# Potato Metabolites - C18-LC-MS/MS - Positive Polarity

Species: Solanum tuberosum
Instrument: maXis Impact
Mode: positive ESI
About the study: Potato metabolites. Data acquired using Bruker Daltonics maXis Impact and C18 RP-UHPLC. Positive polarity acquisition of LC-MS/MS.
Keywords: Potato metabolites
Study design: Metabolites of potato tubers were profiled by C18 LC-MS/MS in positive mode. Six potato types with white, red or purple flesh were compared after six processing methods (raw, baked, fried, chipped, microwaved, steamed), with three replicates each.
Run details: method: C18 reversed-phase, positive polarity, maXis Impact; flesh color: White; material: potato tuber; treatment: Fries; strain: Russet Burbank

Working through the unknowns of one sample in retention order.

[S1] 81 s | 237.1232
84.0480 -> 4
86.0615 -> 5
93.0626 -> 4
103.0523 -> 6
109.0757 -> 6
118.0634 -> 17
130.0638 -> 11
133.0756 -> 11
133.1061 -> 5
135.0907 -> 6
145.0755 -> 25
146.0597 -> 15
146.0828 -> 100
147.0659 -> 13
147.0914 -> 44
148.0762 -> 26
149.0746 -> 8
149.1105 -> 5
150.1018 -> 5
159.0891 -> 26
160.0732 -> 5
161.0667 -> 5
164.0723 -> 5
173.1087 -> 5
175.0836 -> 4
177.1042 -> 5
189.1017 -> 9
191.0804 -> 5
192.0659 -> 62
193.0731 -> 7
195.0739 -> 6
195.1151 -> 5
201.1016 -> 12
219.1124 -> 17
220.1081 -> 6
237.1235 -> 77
C12H17N2O3+; most likely C12H16N2O3 as [M+H]+. No structure assigned. A better scan would help confirm this.
Peaks:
- 237.1235 precursor
- 219.1124 C12H15N2O2+
- 201.1016 C12H13N2O+
- 192.0659 C10H10NO3+
- 191.0804 C10H11N2O2+
- 189.1017 C11H13N2O+
- 148.0762 C9H10NO+
- 147.0914 C9H11N2+
- 146.0828 C9H10N2+•
- 146.0597 C9H8NO+
- 145.0755 C9H9N2+
- 135.0907 C8H11N2+
- 133.0756 C8H9N2+
- 130.0638 C9H8N+
- 109.0757 C6H9N2+

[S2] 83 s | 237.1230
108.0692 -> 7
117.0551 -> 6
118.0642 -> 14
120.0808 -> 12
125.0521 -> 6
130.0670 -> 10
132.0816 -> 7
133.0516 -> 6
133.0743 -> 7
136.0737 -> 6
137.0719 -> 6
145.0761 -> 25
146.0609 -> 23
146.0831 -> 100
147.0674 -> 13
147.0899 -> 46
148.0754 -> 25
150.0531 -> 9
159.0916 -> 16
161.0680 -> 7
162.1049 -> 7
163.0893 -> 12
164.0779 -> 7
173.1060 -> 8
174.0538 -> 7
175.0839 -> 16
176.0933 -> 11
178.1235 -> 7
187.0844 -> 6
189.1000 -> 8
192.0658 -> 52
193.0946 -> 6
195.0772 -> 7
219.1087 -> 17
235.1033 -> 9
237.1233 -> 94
C12H17N2O3+; most likely C12H16N2O3 as [M+H]+. No structure assigned.
Peaks:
- 237.1233 precursor
- 195.0772 C9H11N2O3+
- 192.0658 C10H10NO3+
- 178.1235 C11H16NO+
- 176.0933 C10H12N2O+•
- 174.0538 C10H8NO2+
- 173.1060 C11H13N2+
- 159.0916 C10H11N2+
- 148.0754 C9H10NO+
- 147.0674 C9H9NO+•
- 146.0831 C9H10N2+•
- 146.0609 C9H8NO+
- 145.0761 C9H9N2+
- 132.0816 C9H10N+
- 120.0808 C8H10N+
- 118.0642 C8H8N+
- 117.0551 C5H9O3+

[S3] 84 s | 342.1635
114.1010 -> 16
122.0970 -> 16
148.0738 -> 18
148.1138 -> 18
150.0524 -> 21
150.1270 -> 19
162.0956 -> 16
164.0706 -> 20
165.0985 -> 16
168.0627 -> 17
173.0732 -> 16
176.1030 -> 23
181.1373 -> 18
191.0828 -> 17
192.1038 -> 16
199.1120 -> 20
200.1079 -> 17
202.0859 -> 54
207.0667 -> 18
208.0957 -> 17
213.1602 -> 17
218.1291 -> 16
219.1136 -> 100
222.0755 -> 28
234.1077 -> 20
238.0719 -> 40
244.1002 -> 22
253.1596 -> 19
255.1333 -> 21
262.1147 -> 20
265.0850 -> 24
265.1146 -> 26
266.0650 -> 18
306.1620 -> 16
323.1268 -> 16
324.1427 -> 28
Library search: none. Formula: undetermined. Fragments with one fitting formula: 150.1270 C10H16N+, 122.0970 C8H12N+.

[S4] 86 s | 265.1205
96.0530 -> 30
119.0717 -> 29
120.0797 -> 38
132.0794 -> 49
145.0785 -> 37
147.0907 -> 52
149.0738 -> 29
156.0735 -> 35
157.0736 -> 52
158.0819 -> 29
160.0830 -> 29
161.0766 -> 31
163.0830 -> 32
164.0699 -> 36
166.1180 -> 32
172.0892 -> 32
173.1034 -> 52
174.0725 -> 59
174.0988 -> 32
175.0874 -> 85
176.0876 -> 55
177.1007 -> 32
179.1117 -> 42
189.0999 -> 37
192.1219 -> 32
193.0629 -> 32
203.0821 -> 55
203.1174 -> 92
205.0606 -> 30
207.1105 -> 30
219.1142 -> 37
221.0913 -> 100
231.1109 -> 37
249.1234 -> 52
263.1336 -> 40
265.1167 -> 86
Tentative composition C13H17N2O4+. A better scan would help confirm this.
Peaks:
- 265.1167 precursor
- 221.0913 C11H13N2O3+
- 205.0606 C10H9N2O3+
- 203.1174 C12H15N2O+
- 203.0821 C11H11N2O2+
- 177.1007 C10H13N2O+
- 175.0874 C10H11N2O+
- 164.0699 C9H10NO2+
- 158.0819 C7H12NO3+
- 147.0907 C9H11N2+
- 132.0794 C9H10N+
- 120.0797 C8H10N+
- 119.0717 C8H9N+•

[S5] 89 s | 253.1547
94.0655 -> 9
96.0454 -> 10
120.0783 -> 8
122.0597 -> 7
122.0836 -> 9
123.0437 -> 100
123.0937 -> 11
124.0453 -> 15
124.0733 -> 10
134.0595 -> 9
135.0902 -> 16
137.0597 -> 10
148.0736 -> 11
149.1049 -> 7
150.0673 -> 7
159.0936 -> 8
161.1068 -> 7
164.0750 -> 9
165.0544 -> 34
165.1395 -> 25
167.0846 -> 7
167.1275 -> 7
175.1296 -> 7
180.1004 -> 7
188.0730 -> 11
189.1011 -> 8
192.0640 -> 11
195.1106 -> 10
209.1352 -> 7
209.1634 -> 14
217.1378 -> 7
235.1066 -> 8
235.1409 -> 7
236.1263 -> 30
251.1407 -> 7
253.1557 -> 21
C13H21N2O3+; most likely C13H20N2O3 as [M+H]+. No structure assigned.
Chance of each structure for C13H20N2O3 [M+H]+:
- 31% N-(4-aminobutyl)-3-(3,4-dihydroxyphenyl)propanimidic acid, NCCCCNC(=O)CCc1ccc(O)c(O)c1
- 69% not listed
Peaks:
- 253.1557 precursor
- 236.1263 C13H18NO3+
- 209.1634 C12H21N2O+
- 189.1011 C11H13N2O+
- 180.1004 C10H14NO2+
- 165.0544 C9H9O3+
- 161.1068 C10H13N2+
- 137.0597 C8H9O2+
- 135.0902 C8H11N2+
- 134.0595 C8H8NO+
- 123.0437 C7H7O2+
- 122.0597 C7H8NO+
- 96.0454 C5H6NO+
- 94.0655 C6H8N+

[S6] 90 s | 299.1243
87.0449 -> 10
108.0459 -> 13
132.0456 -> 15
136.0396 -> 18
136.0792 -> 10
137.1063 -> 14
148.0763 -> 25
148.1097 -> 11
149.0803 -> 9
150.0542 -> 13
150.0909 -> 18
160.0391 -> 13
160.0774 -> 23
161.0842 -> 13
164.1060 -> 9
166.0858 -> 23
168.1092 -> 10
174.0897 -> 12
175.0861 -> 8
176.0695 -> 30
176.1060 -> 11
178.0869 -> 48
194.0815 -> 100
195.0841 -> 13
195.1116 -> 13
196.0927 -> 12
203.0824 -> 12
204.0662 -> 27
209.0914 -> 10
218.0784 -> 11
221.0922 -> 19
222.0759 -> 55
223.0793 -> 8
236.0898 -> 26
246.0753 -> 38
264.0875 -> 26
Tentative composition C13H19N2O6+.
Peaks:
- 264.0875 C13H14NO5+
- 246.0753 C13H12NO4+
- 236.0898 C12H14NO4+
- 222.0759 C11H12NO4+
- 221.0922 C11H13N2O3+
- 209.0914 C10H13N2O3+
- 204.0662 C11H10NO3+
- 203.0824 C11H11N2O2+
- 195.1116 C10H15N2O2+
- 194.0815 C10H12NO3+
- 178.0869 C10H12NO2+
- 176.1060 C11H14NO+
- 176.0695 C10H10NO2+
- 175.0861 C10H11N2O+
- 174.0897 C11H12NO+
- 166.0858 C9H12NO2+
- 164.1060 C10H14NO+
- 161.0842 C10H11NO+•
- 160.0391 C9H6NO2+
- 150.0909 C9H12NO+
- 150.0542 C8H8NO2+
- 148.0763 C9H10NO+
- 137.1063 C8H13N2+
- 136.0396 C7H6NO2+
- 87.0449 C4H7O2+

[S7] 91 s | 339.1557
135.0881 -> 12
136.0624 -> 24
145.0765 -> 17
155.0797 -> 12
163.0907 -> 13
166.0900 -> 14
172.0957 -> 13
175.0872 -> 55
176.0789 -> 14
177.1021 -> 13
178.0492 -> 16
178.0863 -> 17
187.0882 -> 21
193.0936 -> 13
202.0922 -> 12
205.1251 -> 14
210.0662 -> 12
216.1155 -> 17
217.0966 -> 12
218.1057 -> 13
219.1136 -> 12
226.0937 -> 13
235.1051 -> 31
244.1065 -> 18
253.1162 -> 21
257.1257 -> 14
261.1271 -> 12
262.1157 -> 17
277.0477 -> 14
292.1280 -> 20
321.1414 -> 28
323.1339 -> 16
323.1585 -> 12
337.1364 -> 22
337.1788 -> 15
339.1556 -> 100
C16H23N2O6+; most likely C16H22N2O6 as [M+H]+. No structure assigned. A better scan would help confirm this.
Peaks:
- 339.1556 precursor
- 323.1339 C16H21NO6+•
- 321.1414 C16H21N2O5+
- 257.1257 C12H19NO5+•
- 253.1162 C12H17N2O4+
- 244.1065 C10H16N2O5+•
- 226.0937 C10H14N2O4+•
- 219.1136 C12H15N2O2+
- 218.1057 C12H14N2O2+•
- 217.0966 C12H13N2O2+
- 216.1155 C14H16O2+•
- 210.0662 C14H10O2+•
- 178.0863 C10H12NO2+
- 178.0492 C9H8NO3+
- 177.1021 C10H13N2O+
- 175.0872 C10H11N2O+
- 172.0957 C8H14NO3+
- 145.0765 C9H9N2+
- 136.0624 C7H8N2O+•

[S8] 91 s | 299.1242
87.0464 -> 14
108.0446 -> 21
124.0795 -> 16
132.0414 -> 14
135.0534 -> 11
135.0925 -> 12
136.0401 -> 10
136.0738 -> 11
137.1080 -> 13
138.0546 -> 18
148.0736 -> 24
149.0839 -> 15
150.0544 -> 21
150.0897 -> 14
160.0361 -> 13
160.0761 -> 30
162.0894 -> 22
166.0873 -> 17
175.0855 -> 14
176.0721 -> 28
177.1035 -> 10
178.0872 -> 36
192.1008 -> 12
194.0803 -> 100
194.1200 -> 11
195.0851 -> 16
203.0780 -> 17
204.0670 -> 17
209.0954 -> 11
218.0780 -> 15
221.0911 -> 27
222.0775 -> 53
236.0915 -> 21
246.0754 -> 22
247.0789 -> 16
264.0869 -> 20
Tentative composition C13H19N2O6+.
Peaks:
- 264.0869 C13H14NO5+
- 246.0754 C13H12NO4+
- 236.0915 C12H14NO4+
- 221.0911 C11H13N2O3+
- 194.0803 C10H12NO3+
- 192.1008 C11H14NO2+
- 178.0872 C10H12NO2+
- 175.0855 C10H11N2O+
- 160.0761 C10H10NO+
- 150.0544 C8H8NO2+
- 149.0839 C9H11NO+•
- 138.0546 C7H8NO2+
- 137.1080 C8H13N2+
- 136.0401 C7H6NO2+
- 135.0925 C8H11N2+
- 108.0446 C6H6NO+
